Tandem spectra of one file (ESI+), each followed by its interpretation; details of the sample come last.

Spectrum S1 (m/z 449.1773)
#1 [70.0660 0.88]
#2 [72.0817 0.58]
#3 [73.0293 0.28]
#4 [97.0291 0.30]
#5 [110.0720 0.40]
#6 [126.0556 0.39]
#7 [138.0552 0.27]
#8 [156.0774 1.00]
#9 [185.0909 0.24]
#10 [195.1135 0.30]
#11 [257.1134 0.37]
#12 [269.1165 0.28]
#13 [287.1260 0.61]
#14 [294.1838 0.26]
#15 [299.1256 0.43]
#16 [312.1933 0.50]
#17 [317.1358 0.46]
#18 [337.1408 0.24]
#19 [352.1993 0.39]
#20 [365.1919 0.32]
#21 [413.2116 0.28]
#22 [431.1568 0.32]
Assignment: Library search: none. No formula scored well. Precursor loses C5H8O4 to 317.1358, C6H10O5 to 287.1260, C6H12O6 to 269.1165. By mass alone: 156.0774 C6H10N3O2+, 138.0552 C7H8NO2+, 126.0556 C6H8NO2+, 110.0720 C5H8N3+, 97.0291 C5H5O2+, 73.0293 C3H5O2+, 72.0817 C4H10N+, 70.0660 C4H8N+. Commonly read as 110.0720 (histidine immonium), 70.0660 (proline immonium), though other structures fit. RT = 323 s

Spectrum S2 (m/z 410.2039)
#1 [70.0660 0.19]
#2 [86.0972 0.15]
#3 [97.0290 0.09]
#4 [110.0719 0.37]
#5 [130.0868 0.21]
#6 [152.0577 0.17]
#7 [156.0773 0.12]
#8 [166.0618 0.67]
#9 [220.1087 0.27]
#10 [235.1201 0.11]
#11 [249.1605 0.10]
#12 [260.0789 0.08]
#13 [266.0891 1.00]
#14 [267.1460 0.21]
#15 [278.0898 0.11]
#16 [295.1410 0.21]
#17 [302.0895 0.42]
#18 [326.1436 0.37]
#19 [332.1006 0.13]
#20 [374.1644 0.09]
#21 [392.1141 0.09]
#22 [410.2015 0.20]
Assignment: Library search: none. No formula scored well. By mass alone: 156.0773 C6H10N3O2+, 130.0868 C6H12NO2+, 110.0719 C5H8N3+, 97.0290 C5H5O2+, 86.0972 C5H12N+, 70.0660 C4H8N+. Commonly read as 110.0719 (histidine immonium), 70.0660 (proline immonium), though other structures fit. RT = 323 s

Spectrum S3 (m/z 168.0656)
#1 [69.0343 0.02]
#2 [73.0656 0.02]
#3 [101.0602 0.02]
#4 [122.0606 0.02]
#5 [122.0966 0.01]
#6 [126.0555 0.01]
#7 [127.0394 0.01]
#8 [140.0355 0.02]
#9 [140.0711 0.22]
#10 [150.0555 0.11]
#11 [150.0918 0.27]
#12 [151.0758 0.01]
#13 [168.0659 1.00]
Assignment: The ion is C8H10NO3+. RT = 323 s.
Peak assignments: 69.0343: C4H5O+ (loss of C4H5NO2); 101.0602: C5H9O2+ (loss of C3HNO); 122.0606: C7H8NO+ (loss of CH2O2); 126.0555: C6H8NO2+ (loss of C2H2O); 140.0355: C6H6NO3+ (loss of C2H4); 140.0711: C7H10NO2+ (loss of CO); 150.0555: C8H8NO2+ (loss of H2O); 168.0659: C8H10NO3+ precursor

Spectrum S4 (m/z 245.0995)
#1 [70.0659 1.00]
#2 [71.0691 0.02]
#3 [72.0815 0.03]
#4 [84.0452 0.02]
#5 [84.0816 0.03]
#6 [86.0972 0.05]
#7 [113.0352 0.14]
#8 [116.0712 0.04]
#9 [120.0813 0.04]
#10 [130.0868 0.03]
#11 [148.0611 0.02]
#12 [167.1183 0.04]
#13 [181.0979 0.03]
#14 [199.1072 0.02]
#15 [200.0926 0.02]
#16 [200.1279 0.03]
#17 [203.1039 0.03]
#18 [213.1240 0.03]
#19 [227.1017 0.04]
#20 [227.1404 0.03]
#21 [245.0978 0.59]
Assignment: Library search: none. No formula scored well. RT = 323 s

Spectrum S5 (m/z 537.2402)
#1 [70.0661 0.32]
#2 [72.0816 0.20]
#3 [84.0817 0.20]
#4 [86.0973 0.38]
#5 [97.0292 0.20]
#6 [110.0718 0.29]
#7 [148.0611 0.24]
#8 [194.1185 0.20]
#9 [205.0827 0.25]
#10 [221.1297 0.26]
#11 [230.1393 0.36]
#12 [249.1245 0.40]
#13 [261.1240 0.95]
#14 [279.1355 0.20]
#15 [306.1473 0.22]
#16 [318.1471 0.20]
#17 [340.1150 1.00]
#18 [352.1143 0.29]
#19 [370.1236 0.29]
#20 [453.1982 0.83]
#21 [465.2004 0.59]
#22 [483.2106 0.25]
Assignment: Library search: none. No formula scored well. Precursor loses 3 H2O to 483.2106. By mass alone: 148.0611 C5H10NO4+, 110.0718 C5H8N3+, 97.0292 C5H5O2+, 86.0973 C5H12N+, 84.0817 C5H10N+, 72.0816 C4H10N+. Commonly read as 110.0718 (histidine immonium), 86.0973 (leucine or isoleucine immonium), 84.0817 (lysine or pipecolate immonium), though other structures fit. RT = 323 s

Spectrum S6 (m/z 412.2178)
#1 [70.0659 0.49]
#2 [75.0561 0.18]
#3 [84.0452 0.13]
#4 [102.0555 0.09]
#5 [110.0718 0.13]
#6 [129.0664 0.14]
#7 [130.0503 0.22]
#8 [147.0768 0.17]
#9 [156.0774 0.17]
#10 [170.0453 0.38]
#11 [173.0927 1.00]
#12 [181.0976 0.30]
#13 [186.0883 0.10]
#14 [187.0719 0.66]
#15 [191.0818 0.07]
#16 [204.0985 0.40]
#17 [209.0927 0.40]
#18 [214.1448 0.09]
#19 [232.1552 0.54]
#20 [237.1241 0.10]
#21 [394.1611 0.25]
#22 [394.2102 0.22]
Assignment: Ion formula probably C17H34NO10+. A better scan would help confirm this. RT = 323 s

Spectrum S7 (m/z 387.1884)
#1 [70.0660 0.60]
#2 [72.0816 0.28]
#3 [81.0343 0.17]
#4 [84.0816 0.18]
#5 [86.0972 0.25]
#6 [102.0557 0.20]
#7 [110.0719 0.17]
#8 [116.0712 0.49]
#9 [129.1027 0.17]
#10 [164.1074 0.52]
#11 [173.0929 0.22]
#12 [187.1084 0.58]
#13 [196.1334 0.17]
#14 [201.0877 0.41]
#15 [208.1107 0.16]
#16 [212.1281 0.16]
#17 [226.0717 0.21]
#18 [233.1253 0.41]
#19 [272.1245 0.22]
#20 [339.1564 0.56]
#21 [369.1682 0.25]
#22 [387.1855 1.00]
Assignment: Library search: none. No formula scored well. By mass alone: 173.0929 C7H13N2O3+, 164.1074 C10H14NO+, 129.1027 C6H13N2O+, 116.0712 C5H10NO2+, 110.0719 C5H8N3+, 102.0557 C4H8NO2+, 86.0972 C5H12N+, 84.0816 C5H10N+, 81.0343 C5H5O+, 72.0816 C4H10N+, 70.0660 C4H8N+. Commonly read as 110.0719 (histidine immonium), 86.0972 (leucine or isoleucine immonium), 84.0816 (lysine or pipecolate immonium), though other structures fit. RT = 323 s

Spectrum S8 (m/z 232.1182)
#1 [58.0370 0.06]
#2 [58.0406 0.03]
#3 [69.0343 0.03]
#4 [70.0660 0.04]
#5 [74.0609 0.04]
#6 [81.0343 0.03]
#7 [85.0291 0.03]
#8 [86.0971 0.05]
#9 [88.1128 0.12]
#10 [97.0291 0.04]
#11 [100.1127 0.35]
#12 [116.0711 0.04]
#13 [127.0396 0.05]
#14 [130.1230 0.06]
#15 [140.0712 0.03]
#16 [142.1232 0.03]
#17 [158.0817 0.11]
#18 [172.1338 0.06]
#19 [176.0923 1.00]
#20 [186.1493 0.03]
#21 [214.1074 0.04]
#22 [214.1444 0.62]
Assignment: Ion formula probably C10H18NO5+. The call may need more than this one scan. RT = 324 s.
Peak assignments: 70.0660: C4H8N+; 74.0609: C3H8NO+; 86.0971: C5H12N+; 88.1128: C5H14N+; 100.1127: C6H14N+; 127.0396: C6H7O3+; 130.1230: C7H16NO+; 158.0817: C7H12NO3+ (loss of C3H6O2); 176.0923: C7H14NO4+ (loss of C3H4O); 214.1074: C10H16NO4+ (loss of H2O)

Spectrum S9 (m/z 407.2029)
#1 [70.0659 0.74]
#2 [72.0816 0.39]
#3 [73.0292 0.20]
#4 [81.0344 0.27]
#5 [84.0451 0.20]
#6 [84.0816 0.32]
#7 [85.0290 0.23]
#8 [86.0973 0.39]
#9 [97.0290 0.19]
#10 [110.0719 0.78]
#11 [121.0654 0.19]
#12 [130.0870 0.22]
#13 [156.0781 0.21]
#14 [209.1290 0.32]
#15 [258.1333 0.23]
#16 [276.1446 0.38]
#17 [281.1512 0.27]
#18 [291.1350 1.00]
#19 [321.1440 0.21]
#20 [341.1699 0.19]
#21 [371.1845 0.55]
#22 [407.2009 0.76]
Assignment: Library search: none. Tentative formulas, best first: C18H27N6O5+, score 0.14. Precursor loses 2 H2O to 371.1845. By mass alone: 130.0870 C6H12NO2+, 121.0654 C8H9O+, 110.0719 C5H8N3+, 97.0290 C5H5O2+, 86.0973 C5H12N+, 85.0290 C4H5O2+, 84.0816 C5H10N+, 84.0451 C4H6NO+, 81.0344 C5H5O+, 73.0292 C3H5O2+, 72.0816 C4H10N+, 70.0659 C4H8N+. Commonly read as 110.0719 (histidine immonium), 86.0973 (leucine or isoleucine immonium), 84.0816 (lysine or pipecolate immonium), though other structures fit. RT = 324 s

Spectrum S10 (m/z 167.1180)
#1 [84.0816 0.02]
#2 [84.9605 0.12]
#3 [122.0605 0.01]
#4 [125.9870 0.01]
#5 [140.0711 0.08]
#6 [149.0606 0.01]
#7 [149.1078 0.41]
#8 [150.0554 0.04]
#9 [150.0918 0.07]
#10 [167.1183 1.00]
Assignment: Ion C9H15N2O+, likely [M+H]+ of C9H14N2O; structure open. RT = 324 s.
Peak assignments: 84.0816: C5H10N+ (loss of C4H5NO); 149.1078: C9H13N2+ (loss of H2O); 150.0918: C9H12NO+ (loss of NH3); 167.1183: C9H15N2O+ precursor

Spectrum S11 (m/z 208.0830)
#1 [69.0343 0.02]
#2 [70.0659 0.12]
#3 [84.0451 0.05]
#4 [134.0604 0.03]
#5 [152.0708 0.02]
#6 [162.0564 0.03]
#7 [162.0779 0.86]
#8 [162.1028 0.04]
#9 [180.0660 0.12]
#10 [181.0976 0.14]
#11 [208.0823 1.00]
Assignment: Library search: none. Tentative formulas, best first: C8H10N5O2+, score 0.89. Top candidate: [M+H]+ of C8H9N5O2. If C8H10N5O2+: peaks explained: 162.0779 C7H8N5+, 84.0451 C4H6NO+, 70.0659 C4H8N+. Precursor loses CH2O2 to 162.0779. RT = 324 s

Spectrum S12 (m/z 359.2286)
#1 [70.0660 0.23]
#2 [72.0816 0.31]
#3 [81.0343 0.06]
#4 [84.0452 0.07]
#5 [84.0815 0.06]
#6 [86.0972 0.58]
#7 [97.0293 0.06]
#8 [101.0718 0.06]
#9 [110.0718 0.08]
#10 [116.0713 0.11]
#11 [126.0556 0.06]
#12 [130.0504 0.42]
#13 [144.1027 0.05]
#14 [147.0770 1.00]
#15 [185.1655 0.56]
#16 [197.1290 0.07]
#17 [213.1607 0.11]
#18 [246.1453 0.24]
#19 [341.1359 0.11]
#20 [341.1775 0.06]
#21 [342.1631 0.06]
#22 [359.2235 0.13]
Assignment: Tentatively Leu-Val-Gln, CC(C)CC(N)C(=O)NC(C(=O)NC(CCC(N)=O)C(=O)O)C(C)C or a related isomer (C16H30N4O5, [M+H]+). RT = 324 s.
Peak assignments: 70.0660: C4H8N+; 72.0816: C4H10N+; 81.0343: C5H5O+; 84.0452: C4H6NO+; 84.0815: C5H10N+; 86.0972: C5H12N+; 97.0293: C5H5O2+; 101.0718: C4H9N2O+; 110.0718: C5H8N3+; 116.0713: C5H10NO2+; 126.0556: C6H8NO2+; 130.0504: C5H8NO3+; 144.1027: C7H14NO2+; 147.0770: C5H11N2O3+; 185.1655: C10H21N2O+; 197.1290: C10H17N2O2+; 213.1607: C11H21N2O2+; 246.1453: C10H20N3O4+

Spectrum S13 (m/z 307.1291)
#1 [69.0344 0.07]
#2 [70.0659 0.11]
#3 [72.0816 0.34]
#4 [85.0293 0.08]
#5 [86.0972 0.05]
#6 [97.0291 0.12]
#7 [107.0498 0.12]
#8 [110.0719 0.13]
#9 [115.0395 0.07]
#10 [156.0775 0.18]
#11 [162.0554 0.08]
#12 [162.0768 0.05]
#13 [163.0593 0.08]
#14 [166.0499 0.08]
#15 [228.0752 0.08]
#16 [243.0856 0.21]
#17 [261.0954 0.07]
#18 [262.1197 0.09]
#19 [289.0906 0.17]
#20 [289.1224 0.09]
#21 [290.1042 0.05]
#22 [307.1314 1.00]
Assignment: Ion formula probably C15H19N2O5+. RT = 324 s.
Peak assignments: 69.0344: C4H5O+; 70.0659: C4H8N+; 72.0816: C4H10N+; 85.0293: C4H5O2+; 86.0972: C5H12N+; 97.0291: C5H5O2+; 107.0498: C7H7O+; 115.0395: C5H7O3+; 162.0554: C9H8NO2+; 162.0768: C6H12NO4+; 166.0499: C8H8NO3+; 228.0752: C9H12N2O5+•; 290.1042: C15H16NO5+ (loss of NH3); 307.1314: C15H19N2O5+ precursor

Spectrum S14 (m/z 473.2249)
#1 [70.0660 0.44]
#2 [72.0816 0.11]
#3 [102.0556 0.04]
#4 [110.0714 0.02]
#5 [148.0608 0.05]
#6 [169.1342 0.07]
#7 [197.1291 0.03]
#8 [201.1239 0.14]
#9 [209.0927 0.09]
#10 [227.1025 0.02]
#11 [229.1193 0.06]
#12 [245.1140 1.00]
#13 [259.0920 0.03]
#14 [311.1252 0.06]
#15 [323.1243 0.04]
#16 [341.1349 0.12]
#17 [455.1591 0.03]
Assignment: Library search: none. Tentative formulas, best first: C23H34N2NaO7+, score 0.08. By mass alone: 169.1342 C9H17N2O+, 72.0816 C4H10N+, 70.0660 C4H8N+. Commonly read as 70.0660 (proline immonium), though other structures fit. RT = 324 s

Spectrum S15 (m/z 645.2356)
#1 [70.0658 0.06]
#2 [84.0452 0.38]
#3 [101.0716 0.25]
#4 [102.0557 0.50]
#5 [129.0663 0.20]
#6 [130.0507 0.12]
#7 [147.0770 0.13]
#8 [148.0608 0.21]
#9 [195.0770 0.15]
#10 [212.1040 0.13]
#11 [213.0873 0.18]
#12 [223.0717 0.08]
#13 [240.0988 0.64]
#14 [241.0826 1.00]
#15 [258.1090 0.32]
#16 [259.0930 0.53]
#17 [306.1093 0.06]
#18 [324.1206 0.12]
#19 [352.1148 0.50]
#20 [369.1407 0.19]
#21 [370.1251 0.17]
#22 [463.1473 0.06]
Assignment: Ion C25H37N6O14+, likely [M+H]+ of C25H36N6O14; structure open. RT = 324 s.
Peak assignments: 70.0658: C4H8N+; 84.0452: C4H6NO+; 101.0716: C4H9N2O+; 102.0557: C4H8NO2+; 129.0663: C5H9N2O2+; 130.0507: C5H8NO3+; 147.0770: C5H11N2O3+; 148.0608: C5H10NO4+; 195.0770: C9H11N2O3+; 212.1040: C9H14N3O3+; 213.0873: C9H13N2O4+; 223.0717: C10H11N2O4+; 240.0988: C10H14N3O4+; 241.0826: C10H13N2O5+; 258.1090: C10H16N3O5+; 259.0930: C10H15N2O6+; 306.1093: C14H16N3O5+; 324.1206: C14H18N3O6+; 352.1148: C15H18N3O7+; 369.1407: C14H25O11+

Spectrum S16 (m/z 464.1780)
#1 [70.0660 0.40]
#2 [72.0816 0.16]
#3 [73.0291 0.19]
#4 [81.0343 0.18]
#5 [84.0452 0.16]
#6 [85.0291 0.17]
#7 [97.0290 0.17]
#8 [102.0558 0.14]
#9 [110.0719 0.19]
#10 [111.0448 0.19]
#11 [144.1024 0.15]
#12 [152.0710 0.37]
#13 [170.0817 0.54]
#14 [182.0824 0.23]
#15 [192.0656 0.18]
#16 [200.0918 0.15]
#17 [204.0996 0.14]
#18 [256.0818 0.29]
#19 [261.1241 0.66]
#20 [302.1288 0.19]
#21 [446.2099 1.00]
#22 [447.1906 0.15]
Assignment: Ion C19H30NO12+, likely [M+H]+ of C19H29NO12; structure open. RT = 324 s.
Peak assignments: 70.0660: C4H8N+; 72.0816: C4H10N+; 73.0291: C3H5O2+; 81.0343: C5H5O+; 84.0452: C4H6NO+; 85.0291: C4H5O2+; 97.0290: C5H5O2+; 102.0558: C4H8NO2+; 111.0448: C6H7O2+; 144.1024: C7H14NO2+; 152.0710: C8H10NO2+; 170.0817: C8H12NO3+; 182.0824: C9H12NO3+; 192.0656: C10H10NO3+; 200.0918: C9H14NO4+; 256.0818: C11H14NO6+

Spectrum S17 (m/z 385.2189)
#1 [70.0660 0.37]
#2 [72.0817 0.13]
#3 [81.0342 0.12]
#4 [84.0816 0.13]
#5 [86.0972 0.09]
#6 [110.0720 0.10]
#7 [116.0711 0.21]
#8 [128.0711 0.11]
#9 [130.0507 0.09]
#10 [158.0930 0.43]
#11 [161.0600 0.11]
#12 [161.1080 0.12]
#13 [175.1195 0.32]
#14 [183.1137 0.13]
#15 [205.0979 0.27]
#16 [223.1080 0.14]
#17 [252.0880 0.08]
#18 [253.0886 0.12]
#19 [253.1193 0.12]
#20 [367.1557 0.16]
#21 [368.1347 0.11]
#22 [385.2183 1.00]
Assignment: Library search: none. Tentative formulas, best first: C16H29N6O5+, score 0.23. By mass alone: 161.1080 C10H13N2+, 158.0930 C6H12N3O2+, 130.0507 C5H8NO3+, 128.0711 C6H10NO2+, 116.0711 C5H10NO2+, 110.0720 C5H8N3+, 86.0972 C5H12N+, 84.0816 C5H10N+, 81.0342 C5H5O+, 72.0817 C4H10N+, 70.0660 C4H8N+. Commonly read as 110.0720 (histidine immonium), 86.0972 (leucine or isoleucine immonium), 84.0816 (lysine or pipecolate immonium), though other structures fit. RT = 324 s

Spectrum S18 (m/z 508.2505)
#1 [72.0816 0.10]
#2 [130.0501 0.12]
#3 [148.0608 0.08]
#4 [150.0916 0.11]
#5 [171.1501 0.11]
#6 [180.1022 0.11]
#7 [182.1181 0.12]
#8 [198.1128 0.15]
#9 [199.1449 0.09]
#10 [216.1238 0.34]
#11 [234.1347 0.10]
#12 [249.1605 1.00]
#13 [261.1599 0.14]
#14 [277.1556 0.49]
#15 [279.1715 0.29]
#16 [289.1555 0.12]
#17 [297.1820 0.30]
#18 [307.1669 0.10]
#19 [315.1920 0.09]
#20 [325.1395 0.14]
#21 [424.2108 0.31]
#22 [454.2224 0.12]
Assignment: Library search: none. No formula scored well. Precursor loses 3 H2O to 454.2224. By mass alone: 171.1501 C9H19N2O+, 150.0916 C9H12NO+, 130.0501 C5H8NO3+, 72.0816 C4H10N+. RT = 324 s

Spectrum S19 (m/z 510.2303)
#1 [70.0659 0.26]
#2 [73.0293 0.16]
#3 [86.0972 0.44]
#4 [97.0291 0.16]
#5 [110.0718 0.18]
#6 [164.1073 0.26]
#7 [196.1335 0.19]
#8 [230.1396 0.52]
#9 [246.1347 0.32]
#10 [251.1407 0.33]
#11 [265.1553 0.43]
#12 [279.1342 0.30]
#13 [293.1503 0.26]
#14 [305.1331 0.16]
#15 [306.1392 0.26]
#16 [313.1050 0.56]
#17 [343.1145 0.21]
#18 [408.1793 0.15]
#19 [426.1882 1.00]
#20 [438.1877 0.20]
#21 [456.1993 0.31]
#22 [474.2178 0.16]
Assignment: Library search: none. No formula scored well. By mass alone: 164.1073 C10H14NO+, 110.0718 C5H8N3+, 97.0291 C5H5O2+, 86.0972 C5H12N+, 73.0293 C3H5O2+, 70.0659 C4H8N+. Commonly read as 110.0718 (histidine immonium), 86.0972 (leucine or isoleucine immonium), 70.0659 (proline immonium), though other structures fit. RT = 324 s

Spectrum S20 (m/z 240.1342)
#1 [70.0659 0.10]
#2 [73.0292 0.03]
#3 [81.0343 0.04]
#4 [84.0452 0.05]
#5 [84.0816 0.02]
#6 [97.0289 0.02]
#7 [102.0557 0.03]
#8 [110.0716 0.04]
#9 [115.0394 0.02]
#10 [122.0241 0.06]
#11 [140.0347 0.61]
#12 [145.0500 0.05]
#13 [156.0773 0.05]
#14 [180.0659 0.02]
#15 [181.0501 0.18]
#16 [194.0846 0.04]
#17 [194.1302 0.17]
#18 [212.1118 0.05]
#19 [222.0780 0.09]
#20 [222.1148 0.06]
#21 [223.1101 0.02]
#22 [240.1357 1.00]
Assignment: Ion formula probably C11H18N3O3+. RT = 325 s.
Peak assignments: 70.0659: C4H8N+; 73.0292: C3H5O2+; 81.0343: C5H5O+; 84.0452: C4H6NO+; 102.0557: C4H8NO2+; 110.0716: C5H8N3+; 122.0241: C6H4NO2+; 140.0347: C6H6NO3+; 156.0773: C6H10N3O2+ (loss of C5H8O); 194.1302: C10H16N3O+ (loss of CH2O2); 240.1357: C11H18N3O3+ precursor

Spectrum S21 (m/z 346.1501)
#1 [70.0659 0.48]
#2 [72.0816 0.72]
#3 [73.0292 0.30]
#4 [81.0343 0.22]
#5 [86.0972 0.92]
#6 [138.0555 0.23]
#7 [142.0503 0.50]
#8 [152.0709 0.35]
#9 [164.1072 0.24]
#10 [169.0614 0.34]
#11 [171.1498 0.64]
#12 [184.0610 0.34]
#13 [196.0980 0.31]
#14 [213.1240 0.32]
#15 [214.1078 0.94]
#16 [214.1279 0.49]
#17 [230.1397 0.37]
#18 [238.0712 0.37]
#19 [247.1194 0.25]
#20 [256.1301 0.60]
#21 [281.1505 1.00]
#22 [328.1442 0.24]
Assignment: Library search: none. Tentative formulas, best first: C16H20N5O4+, score 0.08. By mass alone: 171.1498 C9H19N2O+, 169.0614 C7H9N2O3+, 152.0709 C8H10NO2+, 142.0503 C6H8NO3+, 138.0555 C7H8NO2+, 86.0972 C5H12N+, 81.0343 C5H5O+, 73.0292 C3H5O2+, 72.0816 C4H10N+, 70.0659 C4H8N+. Commonly read as 86.0972 (leucine or isoleucine immonium), 70.0659 (proline immonium), though other structures fit. RT = 325 s

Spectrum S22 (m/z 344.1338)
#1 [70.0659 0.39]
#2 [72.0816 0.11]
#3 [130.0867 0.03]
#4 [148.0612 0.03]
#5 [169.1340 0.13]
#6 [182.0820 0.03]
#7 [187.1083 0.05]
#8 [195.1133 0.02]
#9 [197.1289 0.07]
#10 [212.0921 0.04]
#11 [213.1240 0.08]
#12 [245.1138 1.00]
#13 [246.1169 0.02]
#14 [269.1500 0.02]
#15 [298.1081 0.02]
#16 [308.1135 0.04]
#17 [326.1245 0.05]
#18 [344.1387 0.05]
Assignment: The ion is C15H22NO8+. A better scan would help confirm this. Much of the strong signal is not assigned to this ion. RT = 325 s

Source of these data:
Source given for the study: cereal vinegar sediment (food)
Instrument: Q Exactive HF-X
Study design: Untargeted LC-MS/MS profiling of the metabolite composition of cereal vinegar sediment, a precipitate from traditional grain vinegar. Runs are replicate extracts of the same sediment in positive mode; the hepatoprotective mouse study is not part of these runs.
Run details: material: cereal vinegar sediment; extract: 80% methanol; method: positive mode, HSS T3, Q Exactive HF-X
Project: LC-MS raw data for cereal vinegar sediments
